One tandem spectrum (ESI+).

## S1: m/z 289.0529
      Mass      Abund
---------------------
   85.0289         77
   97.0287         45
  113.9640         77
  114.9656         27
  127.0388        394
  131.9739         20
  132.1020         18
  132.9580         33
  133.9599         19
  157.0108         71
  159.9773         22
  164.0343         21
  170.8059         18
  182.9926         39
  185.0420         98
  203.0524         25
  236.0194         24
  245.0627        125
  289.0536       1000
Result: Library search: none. Ranked ion formulas (unconfirmed): C9H14NaO9+ 0.70; C15H13O4S+ 0.30. Top candidate: [M+Na]+ of C9H14O9. Under C9H14NaO9+: fragment formulas: 245.0627 C8H14NaO7+, 203.0524 C6H12NaO6+, 185.0420 C6H10NaO5+, 157.0108 C4H6NaO5+, 127.0388 C6H7O3+, 97.0287 C5H5O2+, 85.0289 C4H5O2+. Mass differences fit CO2 to 245.0627, C5H8O4 to 157.0108. It comes off at 0.8 min.

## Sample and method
Organism or sample type: Stachytarpheta cayennensis
Acquired on: Q Exactive
Run details: material: plant; method: C18 reverse phase, positive mode, Q Exactive; latitude and longitude as deposited: 21.62 N, 158.02 W; extract: methanol-water (4:1)
Data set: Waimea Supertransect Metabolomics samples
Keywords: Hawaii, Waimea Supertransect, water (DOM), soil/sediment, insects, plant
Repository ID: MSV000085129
